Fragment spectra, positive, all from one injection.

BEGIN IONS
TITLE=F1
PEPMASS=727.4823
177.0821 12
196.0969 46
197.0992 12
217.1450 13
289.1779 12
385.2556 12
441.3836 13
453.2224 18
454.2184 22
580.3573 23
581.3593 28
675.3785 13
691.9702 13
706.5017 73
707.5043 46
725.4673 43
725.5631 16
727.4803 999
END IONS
Tentative composition C45H69NaO4P+. Another ion of the same compound would help confirm this. Eluted at 11.1 min.

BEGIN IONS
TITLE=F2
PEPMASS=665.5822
237.2177 128
279.2720 57
333.2912 289 C21H37N2O+
351.3003 780 C21H39N2O2+
352.2874 464 C24H36N2+•
369.3124 615 C21H41N2O3+
370.3098 188
371.3157 62
387.3211 143 C21H43N2O4+
411.3586 162 C24H47N2O3+
412.3707 59
439.2037 162
495.2661 999
496.2691 234
551.3250 470
552.3344 108
607.3954 159
665.5800 229 C40H77N2O5+ (precursor)
END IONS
Tentative composition C40H77N2O5+. This scan alone may not settle the call. Confidence 0.78. Eluted at 11.4 min.

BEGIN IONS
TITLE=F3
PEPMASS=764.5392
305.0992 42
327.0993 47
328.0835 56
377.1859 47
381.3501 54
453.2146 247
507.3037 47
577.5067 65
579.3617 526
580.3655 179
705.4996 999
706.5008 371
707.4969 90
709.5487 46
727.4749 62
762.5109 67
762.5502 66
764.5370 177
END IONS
Tentative composition C40H79NO10P+. This scan alone may not settle the call. Eluted at 11.5 min.

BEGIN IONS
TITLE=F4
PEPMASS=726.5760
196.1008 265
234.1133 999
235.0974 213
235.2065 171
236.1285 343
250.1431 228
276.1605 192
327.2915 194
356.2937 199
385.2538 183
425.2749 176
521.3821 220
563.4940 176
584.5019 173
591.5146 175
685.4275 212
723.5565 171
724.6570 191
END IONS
Tentative formulas, best first: C42H81NO6P+ (86% of fragment height). Eluted at 10.6 min.

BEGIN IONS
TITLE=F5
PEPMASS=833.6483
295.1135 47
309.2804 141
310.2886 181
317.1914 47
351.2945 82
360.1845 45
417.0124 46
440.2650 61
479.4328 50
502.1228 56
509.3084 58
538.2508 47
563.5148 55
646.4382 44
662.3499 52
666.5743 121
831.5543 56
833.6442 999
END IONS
Ion formula C48H90NaO9+; adduct and structure open. Another ion of the same compound would help confirm this. Eluted at 10.6 min.

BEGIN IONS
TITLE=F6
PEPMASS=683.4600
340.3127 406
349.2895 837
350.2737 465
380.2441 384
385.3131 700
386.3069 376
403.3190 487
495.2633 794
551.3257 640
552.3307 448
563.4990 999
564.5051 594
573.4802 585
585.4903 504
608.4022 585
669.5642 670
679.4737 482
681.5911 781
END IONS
Tentative composition C36H69NaO8P+. Another ion of the same compound would help confirm this. Eluted at 11.7 min.

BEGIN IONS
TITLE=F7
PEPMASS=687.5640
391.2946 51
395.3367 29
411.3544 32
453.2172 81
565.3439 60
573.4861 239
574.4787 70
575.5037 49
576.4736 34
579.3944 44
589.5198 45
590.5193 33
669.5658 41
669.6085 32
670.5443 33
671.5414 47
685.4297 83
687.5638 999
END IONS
Tentative composition C40H76N2NaO5+. Another ion of the same compound would help confirm this. Eluted at 10.7 min.

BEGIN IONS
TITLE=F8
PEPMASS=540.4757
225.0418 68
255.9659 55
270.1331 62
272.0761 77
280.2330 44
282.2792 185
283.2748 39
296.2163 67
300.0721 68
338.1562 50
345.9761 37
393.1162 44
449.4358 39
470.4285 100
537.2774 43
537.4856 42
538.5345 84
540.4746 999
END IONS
Tentative composition C34H63NNaO2+. Another ion of the same compound would help confirm this. Eluted at 10.7 min.

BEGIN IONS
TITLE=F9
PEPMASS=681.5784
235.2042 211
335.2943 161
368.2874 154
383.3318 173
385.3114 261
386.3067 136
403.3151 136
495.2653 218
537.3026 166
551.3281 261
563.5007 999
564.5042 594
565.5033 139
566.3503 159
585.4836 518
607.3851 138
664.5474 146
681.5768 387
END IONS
Tentative composition C40H77N2O6+. This scan alone may not settle the call. Eluted at 12.0 min.

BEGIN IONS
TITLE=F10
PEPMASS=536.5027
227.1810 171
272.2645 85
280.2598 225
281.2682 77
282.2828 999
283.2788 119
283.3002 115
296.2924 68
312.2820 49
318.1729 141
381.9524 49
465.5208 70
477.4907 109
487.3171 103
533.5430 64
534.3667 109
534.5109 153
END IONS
Tentative composition C34H66NO3+. Some main peaks are unassigned, so the spectrum may be mixed. Eluted at 11.2 min.

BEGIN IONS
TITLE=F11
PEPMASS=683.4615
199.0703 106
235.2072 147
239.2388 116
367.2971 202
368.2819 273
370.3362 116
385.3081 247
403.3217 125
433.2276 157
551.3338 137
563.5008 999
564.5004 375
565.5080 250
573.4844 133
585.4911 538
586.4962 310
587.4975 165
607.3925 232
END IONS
Tentative composition C36H69NaO8P+. This scan alone may not settle the call. Eluted at 12.1 min.

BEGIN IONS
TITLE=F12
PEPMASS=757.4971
195.0024 999 C3H9NaO6P+
196.0060 46
265.2517 45 C18H33O+
349.2355 45
433.2334 67
501.2554 52
563.5034 282 C36H67O4+
564.5048 114
586.4927 59
591.5306 132 C36H72NaO4+
592.5281 179
613.5126 156
614.5297 80
617.5452 282 C38H74NaO4+
618.5524 79
712.4982 136
755.5190 101
757.5004 73 C39H75NaO10P+ (precursor)
END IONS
Tentative composition C39H75NaO10P+. Eluted at 12.1 min.

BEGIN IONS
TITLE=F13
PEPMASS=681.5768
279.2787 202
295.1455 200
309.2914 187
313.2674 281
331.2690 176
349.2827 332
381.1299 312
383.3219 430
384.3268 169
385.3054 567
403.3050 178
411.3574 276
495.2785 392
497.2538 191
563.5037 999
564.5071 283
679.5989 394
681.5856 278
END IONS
Tentative composition C40H77N2O6+. This scan alone may not settle the call. Eluted at 10.9 min.

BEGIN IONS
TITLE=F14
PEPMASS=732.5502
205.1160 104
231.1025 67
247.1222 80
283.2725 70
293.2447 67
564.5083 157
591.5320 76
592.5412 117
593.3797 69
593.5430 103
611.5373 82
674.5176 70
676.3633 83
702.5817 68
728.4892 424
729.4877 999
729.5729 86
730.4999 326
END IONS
Ion formula C40H79NO8P+; adduct and structure open. This scan alone may not settle the call. Some main peaks are unassigned, so the spectrum may be mixed. Eluted at 11.2 min.

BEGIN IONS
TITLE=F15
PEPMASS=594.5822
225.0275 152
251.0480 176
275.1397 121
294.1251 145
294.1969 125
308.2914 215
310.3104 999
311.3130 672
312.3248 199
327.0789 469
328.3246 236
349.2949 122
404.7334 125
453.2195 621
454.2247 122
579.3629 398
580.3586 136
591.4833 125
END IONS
Tentative composition C38H76NO3+. Some main peaks are unassigned, so the spectrum may be mixed. Eluted at 10.5 min.

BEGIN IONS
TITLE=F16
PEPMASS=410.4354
206.1031 66
284.2956 999 C18H38NO+
285.2986 230
326.3412 154 C21H44NO+ loss of C6H12
327.3456 44
408.4231 74
END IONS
Likely formula C27H55NO ([M+H]+, ion C27H56NO+). This scan alone may not settle the call. Confidence 0.70. Eluted at 10.5 min.
Candidates for C27H55NO [M+H]+, with the chance of each: N-nonyloctadecanamide, CCCCCCCCCCCCCCCCCC(=O)NCCCCCCCCC (0.12); other (0.88)

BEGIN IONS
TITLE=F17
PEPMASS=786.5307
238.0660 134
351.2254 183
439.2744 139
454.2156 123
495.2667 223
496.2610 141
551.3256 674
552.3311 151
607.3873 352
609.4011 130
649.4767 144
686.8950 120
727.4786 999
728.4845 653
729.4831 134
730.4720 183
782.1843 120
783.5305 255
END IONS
Tentative composition C42H77NO10P+. This scan alone may not settle the call. Eluted at 11.4 min.

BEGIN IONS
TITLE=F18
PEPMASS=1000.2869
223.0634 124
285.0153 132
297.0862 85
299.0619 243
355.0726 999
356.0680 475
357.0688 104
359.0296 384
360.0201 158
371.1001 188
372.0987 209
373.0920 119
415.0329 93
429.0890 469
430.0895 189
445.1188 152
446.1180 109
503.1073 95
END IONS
Likely siloxane background ion. Confidence 0.95. Eluted at 11.5 min.

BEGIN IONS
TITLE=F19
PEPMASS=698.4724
413.2032 109
456.2379 72
535.4727 662 C34H63O4+
536.4749 372
537.4756 84
557.4536 999 C34H62NaO4+
558.4542 274
559.4688 67 C34H64NaO4+
561.4855 430 C34H66NaO4+
575.5143 112
577.5242 360
578.5223 90
598.4825 71
599.5006 309
600.5095 150
603.5374 96
655.4324 239 C34H65NaO8P+ loss of C2H5N
698.4736 155 C36H70NNaO8P+ (precursor)
END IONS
Likely formula C36H70NO8P ([M+Na]+, ion C36H70NNaO8P+). Likely class: Glycerophospholipids. Confidence 0.74. Eluted at 12.1 min.

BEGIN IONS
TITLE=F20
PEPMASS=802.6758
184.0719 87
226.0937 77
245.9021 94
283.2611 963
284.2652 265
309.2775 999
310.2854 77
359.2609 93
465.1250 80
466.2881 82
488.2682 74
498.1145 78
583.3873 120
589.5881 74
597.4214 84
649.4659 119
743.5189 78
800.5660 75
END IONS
Tentative composition C46H92NO9+. This scan alone may not settle the call. Eluted at 10.4 min.

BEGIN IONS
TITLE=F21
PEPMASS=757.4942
195.0045 642
208.9805 191
339.2917 278
355.0680 231
439.2886 345
563.5015 300
564.4969 237
591.5336 237
592.5463 261
593.5161 196 C37H69O5+
603.5008 228
613.5073 264
614.5198 338
617.5490 999 C38H74NaO4+
618.5523 371
714.4659 225
754.5973 226
755.5357 346
END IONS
Tentative composition C39H75NaO10P+. Eluted at 10.7 min.

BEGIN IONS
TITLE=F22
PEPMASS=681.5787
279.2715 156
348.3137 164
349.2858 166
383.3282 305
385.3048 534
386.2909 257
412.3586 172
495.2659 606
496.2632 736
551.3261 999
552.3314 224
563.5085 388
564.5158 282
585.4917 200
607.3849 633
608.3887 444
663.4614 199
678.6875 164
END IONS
Tentative composition C40H77N2O6+. This scan alone may not settle the call. Some main peaks are unassigned, so the spectrum may be mixed. Eluted at 11.5 min.

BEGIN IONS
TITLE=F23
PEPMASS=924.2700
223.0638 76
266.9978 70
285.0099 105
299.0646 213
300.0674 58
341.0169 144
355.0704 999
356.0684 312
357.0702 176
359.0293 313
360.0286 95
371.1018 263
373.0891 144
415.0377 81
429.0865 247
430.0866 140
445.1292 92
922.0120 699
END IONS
Likely siloxane background ion. Confidence 0.95. Eluted at 10.9 min.

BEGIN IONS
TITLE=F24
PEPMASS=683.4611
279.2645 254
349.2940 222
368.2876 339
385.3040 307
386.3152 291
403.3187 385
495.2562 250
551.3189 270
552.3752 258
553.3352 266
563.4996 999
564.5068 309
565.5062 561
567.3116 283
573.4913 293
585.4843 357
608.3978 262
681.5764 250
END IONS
Probably PA 33:1, C36H69O8P, as [M+Na]+. Eluted at 10.7 min.

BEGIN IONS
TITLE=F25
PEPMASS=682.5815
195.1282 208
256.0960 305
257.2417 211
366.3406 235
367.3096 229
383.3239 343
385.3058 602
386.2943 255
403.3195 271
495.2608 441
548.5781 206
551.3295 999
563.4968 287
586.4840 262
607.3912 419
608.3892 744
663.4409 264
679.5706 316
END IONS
Tentative composition C37H80NO9+. This spectrum alone may not be enough to confirm it. Some main peaks are unassigned, so the spectrum may be mixed. Eluted at 11.7 min.

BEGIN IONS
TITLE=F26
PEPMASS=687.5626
263.2344 23 C16H32NaO+
271.1505 18 C12H24NaO5+
313.1609 18
391.2891 25
392.3002 38
401.2572 20
447.2963 50 C24H42NNaO5+•
573.4840 197 C35H66NaO4+
574.4941 43
575.4901 20
625.0236 21
669.5488 41
670.5740 24
684.6392 24
685.4260 161
685.5189 26
685.6293 24
687.5626 999 C40H76N2NaO5+ (precursor)
END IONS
Likely formula C40H76N2O5 ([M+Na]+, ion C40H76N2NaO5+). Likely class: Carboxylic acids and derivatives. Another ion of the same compound would help confirm this. Confidence 0.90. Eluted at 11.7 min.

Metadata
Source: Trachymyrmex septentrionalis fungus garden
Acquired on: maXis
Method: C18 reversed phase, ESI, maXis Q-TOF
Extract: dichloromethane/methanol
Material: fungus garden
Data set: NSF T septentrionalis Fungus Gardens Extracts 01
